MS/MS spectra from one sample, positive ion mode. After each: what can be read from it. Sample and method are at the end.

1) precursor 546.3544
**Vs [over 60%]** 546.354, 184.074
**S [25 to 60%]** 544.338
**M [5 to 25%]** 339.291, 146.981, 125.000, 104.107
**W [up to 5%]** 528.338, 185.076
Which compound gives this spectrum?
Likely the lipid LPC 20:3 (C28H52NO7P, [M+H]+). Estimated probability 0.71. RT = 7.6 min

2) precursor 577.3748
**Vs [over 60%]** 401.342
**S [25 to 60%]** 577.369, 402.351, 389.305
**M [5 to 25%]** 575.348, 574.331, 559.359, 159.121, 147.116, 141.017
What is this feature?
Tentative composition C33H53O8+. Estimated probability 0.63. RT = 7.6 min

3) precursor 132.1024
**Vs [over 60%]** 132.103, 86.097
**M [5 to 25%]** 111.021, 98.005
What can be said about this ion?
C6H14NO2+; most likely C6H13NO2 as [M+H]+. No structure assigned. Likely class: Carboxylic acids and derivatives. Estimated probability 0.83. RT = 7.6 min.
Ranked candidates for C6H13NO2 [M+H]+: Isoleucine, CCC(C)C(N)C(=O)O 29%; Leucine, CC(C)CC(N)C(=O)O 4%; something else 67%

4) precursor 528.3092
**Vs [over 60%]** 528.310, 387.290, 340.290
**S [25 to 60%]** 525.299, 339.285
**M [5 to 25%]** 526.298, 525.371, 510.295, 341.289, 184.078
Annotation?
Tentative composition C27H47NO7P+. RT = 7.6 min

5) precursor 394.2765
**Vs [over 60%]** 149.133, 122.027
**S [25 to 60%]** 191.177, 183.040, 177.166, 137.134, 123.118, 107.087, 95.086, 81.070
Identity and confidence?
C23H40NO2S+; most likely C23H39NO2S as [M+H]+. No structure assigned. RT = 7.6 min

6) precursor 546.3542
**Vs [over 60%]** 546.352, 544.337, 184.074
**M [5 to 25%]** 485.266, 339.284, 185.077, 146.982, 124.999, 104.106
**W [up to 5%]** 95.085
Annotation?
C28H53NO7P+; most likely C28H52NO7P as [M+H]+. No structure assigned. Estimated probability 0.78. RT = 7.6 min

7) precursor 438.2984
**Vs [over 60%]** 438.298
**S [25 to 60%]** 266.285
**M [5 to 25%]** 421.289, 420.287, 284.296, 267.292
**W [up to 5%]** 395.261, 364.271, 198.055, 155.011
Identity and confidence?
A weak lead: LPE O-16:1, C21H44NO6P, [M+H]+. Estimated probability 0.58. RT = 7.6 min

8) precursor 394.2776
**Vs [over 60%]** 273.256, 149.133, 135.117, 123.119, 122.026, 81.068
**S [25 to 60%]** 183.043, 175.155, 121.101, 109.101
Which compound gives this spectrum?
Tentative composition C23H40NO2S+. RT = 7.6 min

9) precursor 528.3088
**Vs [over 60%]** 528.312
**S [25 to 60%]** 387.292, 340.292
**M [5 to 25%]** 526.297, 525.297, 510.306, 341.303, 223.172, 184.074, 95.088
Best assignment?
Tentative composition C27H47NO7P+. This scan alone may not settle the call. RT = 7.6 min

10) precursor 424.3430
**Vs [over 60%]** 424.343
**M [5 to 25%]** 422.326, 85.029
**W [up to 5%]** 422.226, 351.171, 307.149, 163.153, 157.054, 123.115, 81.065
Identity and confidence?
Tentative composition C25H46NO4+. RT = 7.6 min

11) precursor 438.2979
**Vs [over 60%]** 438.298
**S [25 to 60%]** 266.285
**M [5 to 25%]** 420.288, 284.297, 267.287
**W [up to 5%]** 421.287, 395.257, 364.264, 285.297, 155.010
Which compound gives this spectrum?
A weak lead: LPE O-16:1, C21H44NO6P, [M+H]+. This scan alone may not settle the call. Estimated probability 0.54. RT = 7.6 min

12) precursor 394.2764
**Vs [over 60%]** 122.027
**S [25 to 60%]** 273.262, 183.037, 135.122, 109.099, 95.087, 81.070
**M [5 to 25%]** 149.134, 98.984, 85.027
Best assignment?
Tentative composition C23H40NO2S+. RT = 7.6 min

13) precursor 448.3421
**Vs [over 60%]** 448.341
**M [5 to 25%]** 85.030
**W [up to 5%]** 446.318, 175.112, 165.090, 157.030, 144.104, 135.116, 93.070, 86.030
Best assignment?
Tentative composition C27H46NO4+. RT = 7.7 min

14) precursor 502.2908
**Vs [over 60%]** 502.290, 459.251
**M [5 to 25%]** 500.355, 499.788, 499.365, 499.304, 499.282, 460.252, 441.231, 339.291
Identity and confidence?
Ion formula C23H46NNaO7P+; adduct and structure open. RT = 7.7 min

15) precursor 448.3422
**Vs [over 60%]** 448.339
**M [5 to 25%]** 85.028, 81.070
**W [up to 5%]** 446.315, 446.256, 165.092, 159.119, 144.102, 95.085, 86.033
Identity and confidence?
Ion formula C27H46NO4+; adduct and structure open. RT = 7.7 min

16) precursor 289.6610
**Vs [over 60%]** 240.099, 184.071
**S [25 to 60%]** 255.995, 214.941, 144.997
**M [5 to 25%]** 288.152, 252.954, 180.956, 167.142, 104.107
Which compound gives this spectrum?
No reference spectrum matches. Formula: undetermined. RT = 7.7 min

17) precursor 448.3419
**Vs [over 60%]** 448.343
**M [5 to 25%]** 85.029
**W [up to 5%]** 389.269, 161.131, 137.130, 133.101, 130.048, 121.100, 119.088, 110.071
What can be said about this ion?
Ion formula C27H46NO4+; adduct and structure open. RT = 7.7 min

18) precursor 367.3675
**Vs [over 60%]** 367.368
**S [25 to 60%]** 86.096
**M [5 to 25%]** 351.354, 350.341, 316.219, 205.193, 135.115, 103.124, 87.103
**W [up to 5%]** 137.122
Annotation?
C23H47N2O+; most likely C23H46N2O as [M+H]+. No structure assigned. RT = 7.7 min

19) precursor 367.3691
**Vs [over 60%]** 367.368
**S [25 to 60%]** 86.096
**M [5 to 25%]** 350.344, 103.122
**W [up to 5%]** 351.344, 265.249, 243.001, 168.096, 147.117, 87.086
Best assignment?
C23H47N2O+; most likely C23H46N2O as [M+H]+. No structure assigned. Estimated probability 0.82. RT = 7.8 min

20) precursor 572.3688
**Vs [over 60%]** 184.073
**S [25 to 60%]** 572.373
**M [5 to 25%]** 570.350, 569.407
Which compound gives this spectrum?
C30H55NO7P+; most likely C30H54NO7P as [M+H]+. No structure assigned. This scan alone may not settle the call. Estimated probability 0.70. RT = 7.8 min

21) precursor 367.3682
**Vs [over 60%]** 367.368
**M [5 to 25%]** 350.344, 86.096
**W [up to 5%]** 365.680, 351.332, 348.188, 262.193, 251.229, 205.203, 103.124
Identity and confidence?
Likely the lipid FA 18:1 amide of cadaverine (C23H46N2O, [M+H]+). Estimated probability 0.71. RT = 7.8 min

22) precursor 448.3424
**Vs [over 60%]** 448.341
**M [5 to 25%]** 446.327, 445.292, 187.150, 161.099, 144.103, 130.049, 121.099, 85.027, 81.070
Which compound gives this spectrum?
Tentative composition C27H46NO4+. RT = 7.8 min

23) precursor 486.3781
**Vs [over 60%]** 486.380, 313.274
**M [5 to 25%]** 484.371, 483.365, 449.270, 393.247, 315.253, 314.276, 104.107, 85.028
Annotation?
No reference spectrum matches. Tentative formulas, best first: C27H52NO6+, score 0.47. Low-mass fragments fit 104.107 C5H14NO+, 85.028 C4H5O2+. RT = 7.8 min

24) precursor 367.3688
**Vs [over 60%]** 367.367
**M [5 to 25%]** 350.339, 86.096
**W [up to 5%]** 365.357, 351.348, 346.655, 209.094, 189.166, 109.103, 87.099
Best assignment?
C23H47N2O+; most likely C23H46N2O as [M+H]+. No structure assigned. Likely class: Fatty Acyls. Estimated probability 0.84. RT = 7.8 min

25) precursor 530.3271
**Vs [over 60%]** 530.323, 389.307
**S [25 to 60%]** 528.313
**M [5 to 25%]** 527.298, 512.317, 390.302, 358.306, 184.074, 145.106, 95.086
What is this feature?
Tentative composition C27H49NO7P+. This scan alone may not settle the call. Estimated probability 0.83. RT = 7.8 min

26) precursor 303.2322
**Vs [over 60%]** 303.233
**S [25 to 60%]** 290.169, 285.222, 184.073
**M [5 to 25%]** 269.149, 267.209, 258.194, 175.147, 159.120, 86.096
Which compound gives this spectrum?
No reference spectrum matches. Formula: undetermined. Precursor loses H2O to 285.222. Low-mass fragments fit 86.096 C5H12N+. RT = 7.8 min

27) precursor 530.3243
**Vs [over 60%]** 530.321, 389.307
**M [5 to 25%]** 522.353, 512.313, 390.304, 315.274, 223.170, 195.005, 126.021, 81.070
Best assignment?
Tentative composition C27H49NO7P+. Likely class: Glycerophospholipids. Estimated probability 0.58. RT = 7.8 min

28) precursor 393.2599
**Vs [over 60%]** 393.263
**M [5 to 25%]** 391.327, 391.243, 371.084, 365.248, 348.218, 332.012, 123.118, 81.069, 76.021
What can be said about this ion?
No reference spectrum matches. Formula: undetermined. Low-mass fragments fit 81.069 C6H9+. RT = 7.8 min

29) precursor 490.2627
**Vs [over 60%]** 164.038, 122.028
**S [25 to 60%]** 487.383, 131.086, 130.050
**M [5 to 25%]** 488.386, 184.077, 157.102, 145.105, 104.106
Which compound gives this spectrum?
Tentative composition C27H40NO5S+. Estimated probability 0.58. RT = 7.8 min

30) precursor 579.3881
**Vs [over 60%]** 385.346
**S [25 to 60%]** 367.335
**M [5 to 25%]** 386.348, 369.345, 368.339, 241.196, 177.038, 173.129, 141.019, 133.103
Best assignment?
C33H55O8+; most likely C33H54O8 as [M+H]+. No structure assigned. This scan alone may not settle the call. Estimated probability 0.78. RT = 7.8 min

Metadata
Sample origin: Mus musculus
Acquired on: maXis
Method: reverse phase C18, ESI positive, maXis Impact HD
Extract: ethanol-water (9:1)
Treatment: high-fat diet
Health: NASH, obesity, HCC, ABX
Material: feces
Time: 11 months
Strain: C57Bl/6
Antibiotics: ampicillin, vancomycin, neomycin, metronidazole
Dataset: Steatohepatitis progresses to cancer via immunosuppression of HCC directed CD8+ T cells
